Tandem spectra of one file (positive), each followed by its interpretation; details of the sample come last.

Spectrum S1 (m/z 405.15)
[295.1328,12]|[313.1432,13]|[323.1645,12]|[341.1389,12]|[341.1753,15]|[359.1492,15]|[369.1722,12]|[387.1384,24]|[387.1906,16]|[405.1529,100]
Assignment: Reads as metal adduct ion. (p = 0.74). It comes off at 5.5 min.

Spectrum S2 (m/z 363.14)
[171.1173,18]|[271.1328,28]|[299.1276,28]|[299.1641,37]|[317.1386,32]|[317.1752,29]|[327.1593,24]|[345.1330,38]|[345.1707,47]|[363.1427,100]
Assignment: Fragments with one fitting formula: 171.1173 C13H15+. No confident formula. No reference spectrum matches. It comes off at 5.7 min.

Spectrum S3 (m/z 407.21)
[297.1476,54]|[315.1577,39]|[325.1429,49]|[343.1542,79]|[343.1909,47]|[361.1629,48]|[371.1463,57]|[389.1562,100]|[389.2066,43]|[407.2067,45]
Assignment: No confident formula. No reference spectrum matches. It comes off at 6.0 min.

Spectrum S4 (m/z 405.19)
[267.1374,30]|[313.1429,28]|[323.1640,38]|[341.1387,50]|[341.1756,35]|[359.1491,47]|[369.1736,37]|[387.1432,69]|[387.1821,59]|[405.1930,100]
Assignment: No confident formula. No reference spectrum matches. It comes off at 5.5 min.

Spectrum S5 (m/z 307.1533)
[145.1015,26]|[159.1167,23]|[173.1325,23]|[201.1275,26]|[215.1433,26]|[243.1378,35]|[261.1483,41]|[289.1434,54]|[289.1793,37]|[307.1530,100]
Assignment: Fragments with one fitting formula: 173.1325 C13H17+, 159.1167 C12H15+. No confident formula. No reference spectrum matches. It comes off at 6.1 min.

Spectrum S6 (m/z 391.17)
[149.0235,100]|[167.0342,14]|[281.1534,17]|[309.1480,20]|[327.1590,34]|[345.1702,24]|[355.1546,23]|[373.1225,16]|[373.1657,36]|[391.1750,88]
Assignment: No confident formula. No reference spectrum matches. It comes off at 5.7 min.

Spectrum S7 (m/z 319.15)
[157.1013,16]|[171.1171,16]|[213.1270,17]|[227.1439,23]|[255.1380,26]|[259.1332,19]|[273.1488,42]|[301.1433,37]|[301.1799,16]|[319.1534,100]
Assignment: No confident formula. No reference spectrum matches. It comes off at 6.0 min.

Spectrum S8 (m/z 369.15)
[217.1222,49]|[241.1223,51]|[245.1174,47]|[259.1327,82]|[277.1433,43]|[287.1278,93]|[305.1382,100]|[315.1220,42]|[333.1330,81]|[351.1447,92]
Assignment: No confident formula. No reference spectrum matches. It comes off at 5.3 min.

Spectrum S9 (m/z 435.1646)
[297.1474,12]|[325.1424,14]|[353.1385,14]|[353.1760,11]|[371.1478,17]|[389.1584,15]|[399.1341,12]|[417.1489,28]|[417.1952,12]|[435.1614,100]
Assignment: No confident formula. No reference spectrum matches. It comes off at 5.4 min.

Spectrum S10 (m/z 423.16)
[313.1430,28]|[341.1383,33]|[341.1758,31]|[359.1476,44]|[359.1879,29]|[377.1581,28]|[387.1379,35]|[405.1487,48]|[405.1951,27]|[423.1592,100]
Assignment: Probably not a sample metabolite as such: calcium adduct ion, CaC16H33NO7S+. (p = 0.56). It comes off at 5.6 min.

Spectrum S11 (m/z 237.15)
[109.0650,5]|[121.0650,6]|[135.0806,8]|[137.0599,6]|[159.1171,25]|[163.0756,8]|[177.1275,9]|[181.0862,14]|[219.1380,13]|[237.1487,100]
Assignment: Fragments with one fitting formula: 159.1171 C12H15+, 137.0599 C8H9O2+, 135.0806 C9H11O+, 121.0650 C8H9O+, 109.0650 C7H9O+. No confident formula. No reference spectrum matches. It comes off at 6.1 min.

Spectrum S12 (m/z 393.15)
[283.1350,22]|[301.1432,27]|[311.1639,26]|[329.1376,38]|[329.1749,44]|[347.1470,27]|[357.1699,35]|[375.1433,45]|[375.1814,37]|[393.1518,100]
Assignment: Probably not a sample metabolite as such: calcium adduct ion, CaC15H31NO6S+. (p = 0.52). It comes off at 6.1 min.

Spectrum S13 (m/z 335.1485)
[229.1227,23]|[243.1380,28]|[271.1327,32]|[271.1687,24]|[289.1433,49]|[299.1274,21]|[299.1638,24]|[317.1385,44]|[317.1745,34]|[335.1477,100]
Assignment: No confident formula. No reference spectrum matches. It comes off at 6.1 min.

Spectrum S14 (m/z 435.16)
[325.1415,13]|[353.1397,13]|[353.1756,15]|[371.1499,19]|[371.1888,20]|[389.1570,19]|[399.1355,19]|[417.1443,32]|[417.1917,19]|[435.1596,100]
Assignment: No confident formula. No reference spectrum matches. It comes off at 5.6 min.

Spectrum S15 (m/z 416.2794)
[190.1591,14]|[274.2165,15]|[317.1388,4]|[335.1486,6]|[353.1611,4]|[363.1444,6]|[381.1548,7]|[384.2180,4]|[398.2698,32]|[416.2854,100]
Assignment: No confident formula. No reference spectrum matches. It comes off at 5.4 min.

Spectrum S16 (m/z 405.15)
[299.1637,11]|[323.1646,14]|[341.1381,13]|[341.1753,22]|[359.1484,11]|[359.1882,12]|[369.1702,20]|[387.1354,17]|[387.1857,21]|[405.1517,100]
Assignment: Reads as metal adduct ion. (p = 0.74). It comes off at 6.0 min.

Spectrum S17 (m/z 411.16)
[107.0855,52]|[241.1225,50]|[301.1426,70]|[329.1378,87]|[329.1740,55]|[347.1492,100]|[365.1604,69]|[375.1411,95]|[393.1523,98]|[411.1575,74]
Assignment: Reads as metal adduct ion. (p = 0.66). It comes off at 5.4 min.

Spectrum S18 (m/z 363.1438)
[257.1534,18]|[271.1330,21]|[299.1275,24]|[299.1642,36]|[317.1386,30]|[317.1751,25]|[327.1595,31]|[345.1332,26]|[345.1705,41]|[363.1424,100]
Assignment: No confident formula. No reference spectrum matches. It comes off at 5.9 min.

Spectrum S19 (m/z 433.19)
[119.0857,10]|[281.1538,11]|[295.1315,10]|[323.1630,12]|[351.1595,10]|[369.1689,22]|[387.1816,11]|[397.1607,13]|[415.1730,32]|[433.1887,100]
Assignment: Fragments with one fitting formula: 119.0857 C9H11+. No confident formula. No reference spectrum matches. It comes off at 6.0 min.

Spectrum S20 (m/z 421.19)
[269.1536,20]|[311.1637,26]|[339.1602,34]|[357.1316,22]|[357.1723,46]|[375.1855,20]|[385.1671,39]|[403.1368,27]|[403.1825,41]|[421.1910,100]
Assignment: No confident formula. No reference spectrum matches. It comes off at 5.3 min.

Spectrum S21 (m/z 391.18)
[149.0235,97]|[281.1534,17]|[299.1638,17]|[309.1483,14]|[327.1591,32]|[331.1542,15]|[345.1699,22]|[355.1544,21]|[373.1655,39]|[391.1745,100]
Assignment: No confident formula. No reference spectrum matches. It comes off at 6.0 min.

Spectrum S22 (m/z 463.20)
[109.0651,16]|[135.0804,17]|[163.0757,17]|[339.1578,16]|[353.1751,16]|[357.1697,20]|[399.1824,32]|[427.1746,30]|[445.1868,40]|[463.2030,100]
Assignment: Fragments with one fitting formula: 135.0804 C9H11O+, 109.0651 C7H9O+. No confident formula. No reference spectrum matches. It comes off at 5.8 min.

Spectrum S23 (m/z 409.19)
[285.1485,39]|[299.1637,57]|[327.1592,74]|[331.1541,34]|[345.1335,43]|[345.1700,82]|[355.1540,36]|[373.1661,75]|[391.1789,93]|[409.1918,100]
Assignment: Probably not a sample metabolite as such: calcium adduct ion, CaC17H36NO5Cl+. (p = 0.65). It comes off at 5.9 min.

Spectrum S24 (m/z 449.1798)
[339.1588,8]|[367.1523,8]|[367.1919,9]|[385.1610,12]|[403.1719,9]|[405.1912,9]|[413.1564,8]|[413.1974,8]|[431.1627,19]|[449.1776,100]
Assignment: No confident formula. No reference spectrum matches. It comes off at 6.0 min.

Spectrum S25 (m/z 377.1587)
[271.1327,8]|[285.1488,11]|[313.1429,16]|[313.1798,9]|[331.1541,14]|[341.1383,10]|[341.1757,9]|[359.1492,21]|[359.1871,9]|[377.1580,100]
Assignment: No confident formula. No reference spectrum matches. It comes off at 6.0 min.

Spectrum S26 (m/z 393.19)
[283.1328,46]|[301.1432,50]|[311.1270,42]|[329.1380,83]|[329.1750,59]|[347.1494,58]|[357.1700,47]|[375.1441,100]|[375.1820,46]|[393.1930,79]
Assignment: No confident formula. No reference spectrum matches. It comes off at 5.5 min.

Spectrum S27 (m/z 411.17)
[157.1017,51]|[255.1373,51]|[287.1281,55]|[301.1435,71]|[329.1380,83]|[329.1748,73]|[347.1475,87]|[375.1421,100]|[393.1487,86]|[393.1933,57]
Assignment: Probably not a sample metabolite as such: calcium adduct ion, CaC16H34NO6Cl+. (p = 0.67). It comes off at 5.8 min.

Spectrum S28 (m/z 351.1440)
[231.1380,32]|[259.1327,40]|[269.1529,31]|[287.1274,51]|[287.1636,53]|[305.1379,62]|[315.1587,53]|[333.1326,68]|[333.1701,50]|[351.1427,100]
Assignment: No confident formula. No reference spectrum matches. It comes off at 5.8 min.

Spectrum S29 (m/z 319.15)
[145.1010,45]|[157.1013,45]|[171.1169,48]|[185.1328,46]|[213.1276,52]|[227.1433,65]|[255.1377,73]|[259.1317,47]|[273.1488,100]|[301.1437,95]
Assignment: No confident formula. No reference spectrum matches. It comes off at 5.4 min.

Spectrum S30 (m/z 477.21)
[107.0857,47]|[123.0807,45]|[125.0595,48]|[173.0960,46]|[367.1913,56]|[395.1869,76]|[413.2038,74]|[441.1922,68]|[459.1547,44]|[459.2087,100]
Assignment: Fragments with one fitting formula: 125.0595 C7H9O2+, 123.0807 C8H11O+, 107.0857 C8H11+. No confident formula. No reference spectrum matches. It comes off at 6.1 min.

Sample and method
Source given for the study: environmental samples
Mass spectrometer: Q Exactive
Material: seawater dissolved organic matter
Method: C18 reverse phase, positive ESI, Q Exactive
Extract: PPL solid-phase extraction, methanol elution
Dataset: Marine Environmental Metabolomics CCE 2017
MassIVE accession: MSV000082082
